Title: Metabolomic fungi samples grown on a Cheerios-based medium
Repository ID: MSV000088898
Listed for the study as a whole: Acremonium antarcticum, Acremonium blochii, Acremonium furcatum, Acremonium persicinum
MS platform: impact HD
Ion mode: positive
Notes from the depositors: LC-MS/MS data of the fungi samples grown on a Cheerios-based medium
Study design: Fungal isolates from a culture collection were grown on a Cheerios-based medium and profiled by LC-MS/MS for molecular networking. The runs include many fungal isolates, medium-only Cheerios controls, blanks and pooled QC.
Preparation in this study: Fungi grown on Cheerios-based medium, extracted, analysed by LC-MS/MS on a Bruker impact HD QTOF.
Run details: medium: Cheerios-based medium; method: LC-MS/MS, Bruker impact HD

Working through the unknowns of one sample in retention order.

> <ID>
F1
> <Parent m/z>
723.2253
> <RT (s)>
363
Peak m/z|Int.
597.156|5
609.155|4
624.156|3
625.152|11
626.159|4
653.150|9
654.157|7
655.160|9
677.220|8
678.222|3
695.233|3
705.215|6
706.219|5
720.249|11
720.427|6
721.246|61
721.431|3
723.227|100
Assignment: Neutral losses: H2O to 705.215, CH2O2 to 677.220, C5H8 to 655.160. Formula: undetermined. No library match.

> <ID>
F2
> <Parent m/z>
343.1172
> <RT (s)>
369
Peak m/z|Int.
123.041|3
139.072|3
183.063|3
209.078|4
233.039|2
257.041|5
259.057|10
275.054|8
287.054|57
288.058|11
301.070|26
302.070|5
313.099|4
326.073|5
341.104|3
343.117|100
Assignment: Neutral losses: C3H6 to 301.070, C4H8 to 287.054, C5H8 to 275.054. Formula: undetermined. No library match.

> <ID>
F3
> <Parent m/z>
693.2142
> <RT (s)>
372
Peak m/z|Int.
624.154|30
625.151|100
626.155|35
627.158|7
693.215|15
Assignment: Neutral losses: C5H8 to 625.151. Ranked ion formulas (unconfirmed): C31H37N2O16+ (score 0.15, explains 100%). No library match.

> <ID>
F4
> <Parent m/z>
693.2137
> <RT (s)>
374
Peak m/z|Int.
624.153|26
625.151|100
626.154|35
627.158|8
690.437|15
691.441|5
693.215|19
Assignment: Neutral losses: C5H8 to 625.151. Ranked ion formulas (unconfirmed): C31H37N2O16+ (score 0.12, explains 75%). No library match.

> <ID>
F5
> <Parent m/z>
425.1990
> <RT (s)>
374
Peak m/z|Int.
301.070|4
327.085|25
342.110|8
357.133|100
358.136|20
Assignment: Tentatively beta-Mangostin, COc1cc2oc3cc(O)c(OC)c(CC=C(C)C)c3c(=O)c2c(O)c1CC=C(C)C or a related isomer (C25H28O6, [M+H]+). This scan alone may not settle the call.
Possible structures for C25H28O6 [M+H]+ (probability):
- 14% beta-Mangostin, COc1cc2oc3cc(O)c(OC)c(CC=C(C)C)c3c(=O)c2c(O)c1CC=C(C)C
- 3% Cowaxanthone B, COc1cc2oc3cc(O)c(CC=C(C)C)c(O)c3c(=O)c2c(CC=C(C)C)c1OC
- 83% other
Peak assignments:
- 301.070 C16H13O6+
- 327.085 C18H15O6+
- 357.133 C20H21O6+

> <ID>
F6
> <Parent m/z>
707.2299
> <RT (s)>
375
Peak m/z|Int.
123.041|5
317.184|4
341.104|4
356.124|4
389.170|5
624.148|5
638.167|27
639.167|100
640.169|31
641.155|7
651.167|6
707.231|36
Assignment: Neutral losses: C5H8 to 639.167. Ranked ion formulas (unconfirmed): C32H39N2O16+ (score 0.09, explains 100%). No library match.

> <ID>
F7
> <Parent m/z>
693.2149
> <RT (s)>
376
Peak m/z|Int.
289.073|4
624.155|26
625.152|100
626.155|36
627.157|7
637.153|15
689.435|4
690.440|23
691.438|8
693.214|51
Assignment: Neutral losses: C4H8 to 637.153, C5H8 to 625.152. Formula: undetermined. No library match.

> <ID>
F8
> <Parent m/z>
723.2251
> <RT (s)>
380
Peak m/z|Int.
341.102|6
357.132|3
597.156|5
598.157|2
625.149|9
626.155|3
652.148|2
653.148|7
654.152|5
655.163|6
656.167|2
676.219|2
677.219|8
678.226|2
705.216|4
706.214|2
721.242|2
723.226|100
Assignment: Neutral losses: H2O to 705.216, CH2O2 to 677.219, C5H8 to 655.163. Ranked ion formulas (unconfirmed): C44H35O10+ (score 0.60, explains 92%). If right, neutral C44H34O10, [M+H]+. Under C44H35O10+: fragment formulas: 705.216 C44H33O9+, 677.219 C43H33O8+, 655.163 C39H27O10+, 653.148 C39H25O10+, 625.149 C38H25O9+, 597.156 C37H25O8+, 357.132 C20H21O6+, 341.102 C19H17O6+. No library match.

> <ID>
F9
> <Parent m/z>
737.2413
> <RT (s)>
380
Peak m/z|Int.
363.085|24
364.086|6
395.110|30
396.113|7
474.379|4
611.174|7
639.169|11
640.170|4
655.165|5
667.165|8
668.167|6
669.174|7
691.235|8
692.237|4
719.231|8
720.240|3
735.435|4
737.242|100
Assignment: Neutral losses: H2O to 719.231, CH2O2 to 691.235, C5H8 to 669.174. Ranked ion formulas (unconfirmed): C33H41N2O17+ (score 0.49, explains 93%). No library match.

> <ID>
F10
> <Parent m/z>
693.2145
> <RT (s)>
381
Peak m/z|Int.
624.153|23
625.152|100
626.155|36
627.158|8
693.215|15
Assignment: Neutral losses: C5H8 to 625.152. Ranked ion formulas (unconfirmed): C31H37N2O16+ (score 0.12, explains 93%). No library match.

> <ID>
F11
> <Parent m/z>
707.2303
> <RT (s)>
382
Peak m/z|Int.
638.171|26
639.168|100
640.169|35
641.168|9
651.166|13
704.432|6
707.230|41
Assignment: Neutral losses: C4H8 to 651.166, C5H8 to 639.168. Ranked ion formulas (unconfirmed): C32H39N2O16+ (score 0.09, explains 86%). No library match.

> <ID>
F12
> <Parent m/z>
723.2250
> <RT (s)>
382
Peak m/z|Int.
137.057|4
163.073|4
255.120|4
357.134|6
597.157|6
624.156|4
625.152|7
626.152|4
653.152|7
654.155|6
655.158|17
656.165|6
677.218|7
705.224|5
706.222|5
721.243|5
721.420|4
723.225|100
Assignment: Neutral losses: CH2O2 to 677.218, C5H8 to 655.158. Formula: undetermined. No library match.

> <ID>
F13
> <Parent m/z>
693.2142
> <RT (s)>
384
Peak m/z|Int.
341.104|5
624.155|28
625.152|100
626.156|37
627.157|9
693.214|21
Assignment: Neutral losses: C5H8 to 625.152. Ranked ion formulas (unconfirmed): C31H37N2O16+ (score 0.14, explains 94%). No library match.

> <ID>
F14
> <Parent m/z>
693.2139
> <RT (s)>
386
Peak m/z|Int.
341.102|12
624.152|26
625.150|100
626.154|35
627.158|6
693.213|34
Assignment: Neutral losses: C5H8 to 625.150. Ranked ion formulas (unconfirmed): C31H37N2O16+ (score 0.14, explains 97%). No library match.

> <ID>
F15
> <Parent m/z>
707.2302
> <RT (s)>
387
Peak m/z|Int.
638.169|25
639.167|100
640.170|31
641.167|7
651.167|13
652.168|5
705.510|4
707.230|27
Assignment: Neutral losses: C4H8 to 651.167, C5H8 to 639.167. Ranked ion formulas (unconfirmed): C32H39N2O16+ (score 0.10, explains 88%). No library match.

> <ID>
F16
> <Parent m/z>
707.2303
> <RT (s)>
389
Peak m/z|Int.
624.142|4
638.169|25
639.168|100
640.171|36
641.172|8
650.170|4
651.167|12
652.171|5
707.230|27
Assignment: Neutral losses: C4H8 to 651.167, C5H8 to 639.168. Ranked ion formulas (unconfirmed): C32H39N2O16+ (score 0.10, explains 94%). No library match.

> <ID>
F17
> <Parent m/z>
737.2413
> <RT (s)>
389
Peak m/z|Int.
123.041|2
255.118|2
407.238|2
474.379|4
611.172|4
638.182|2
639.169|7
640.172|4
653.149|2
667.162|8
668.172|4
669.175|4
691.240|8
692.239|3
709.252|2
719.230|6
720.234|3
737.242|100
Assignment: Neutral losses: H2O to 719.230, C5H8 to 669.175. Formula: undetermined. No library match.

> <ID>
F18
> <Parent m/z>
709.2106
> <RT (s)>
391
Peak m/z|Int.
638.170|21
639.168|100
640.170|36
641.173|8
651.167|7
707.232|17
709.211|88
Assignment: Ranked ion formulas (unconfirmed): C31H37N2O17+ (score 0.15, explains 85%). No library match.

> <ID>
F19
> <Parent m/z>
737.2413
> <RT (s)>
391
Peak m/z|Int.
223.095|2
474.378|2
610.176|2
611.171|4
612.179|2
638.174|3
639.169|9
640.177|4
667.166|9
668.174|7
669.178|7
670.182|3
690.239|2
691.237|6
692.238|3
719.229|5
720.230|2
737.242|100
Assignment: Neutral losses: H2O to 719.229, CH2O2 to 691.237, C5H8 to 669.178. Ranked ion formulas (unconfirmed): C42H41O10S+ (score 0.20, explains 92%). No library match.

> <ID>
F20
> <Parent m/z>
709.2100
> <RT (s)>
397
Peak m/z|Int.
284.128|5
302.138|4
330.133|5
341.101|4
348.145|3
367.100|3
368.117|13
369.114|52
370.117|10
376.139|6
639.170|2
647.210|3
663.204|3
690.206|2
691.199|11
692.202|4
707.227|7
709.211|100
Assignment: Neutral losses: H2O to 691.199. Ranked ion formulas (unconfirmed): C29H36F3N2O15+ (score 0.34, explains 94%). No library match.

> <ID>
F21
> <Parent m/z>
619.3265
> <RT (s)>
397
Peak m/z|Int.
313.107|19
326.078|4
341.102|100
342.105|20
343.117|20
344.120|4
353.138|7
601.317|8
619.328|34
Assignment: Ranked ion formulas (unconfirmed): C38H43N4O4+ (score 0.10, explains 100%). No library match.

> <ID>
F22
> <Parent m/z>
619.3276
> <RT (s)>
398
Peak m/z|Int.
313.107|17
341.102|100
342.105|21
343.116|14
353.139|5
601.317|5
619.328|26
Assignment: Ranked ion formulas (unconfirmed): C38H43N4O4+ (score 0.12, explains 100%). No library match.

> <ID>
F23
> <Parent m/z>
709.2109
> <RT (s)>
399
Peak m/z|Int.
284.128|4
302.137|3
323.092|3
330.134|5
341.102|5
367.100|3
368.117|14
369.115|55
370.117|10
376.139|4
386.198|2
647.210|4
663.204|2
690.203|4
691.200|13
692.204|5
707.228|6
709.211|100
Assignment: Neutral losses: H2O to 691.200. Ranked ion formulas (unconfirmed): C31H37N2O17+ (score 0.10, explains 91%). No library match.

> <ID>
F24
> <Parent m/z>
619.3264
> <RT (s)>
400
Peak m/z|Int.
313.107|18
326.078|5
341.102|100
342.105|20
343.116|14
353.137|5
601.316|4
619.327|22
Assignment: Ranked ion formulas (unconfirmed): C38H43N4O4+ (score 0.09, explains 100%). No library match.

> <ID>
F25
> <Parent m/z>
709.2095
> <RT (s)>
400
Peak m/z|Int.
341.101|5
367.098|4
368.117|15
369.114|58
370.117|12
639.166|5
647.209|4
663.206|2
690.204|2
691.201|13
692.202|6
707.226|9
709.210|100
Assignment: Neutral losses: H2O to 691.201. Ranked ion formulas (unconfirmed): C34H41BrF3N2O6+ (score 0.63, explains 90%); C34H38NaO15+ (score 0.36, explains 84%). If right, neutral C34H40BrF3N2O6, [M+H]+. Under C34H41BrF3N2O6+: peaks explained: 691.201 C34H39BrF3N2O5+, 663.206 C33H39BrF3N2O4+, 368.117 C16H26BrF3N+. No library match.
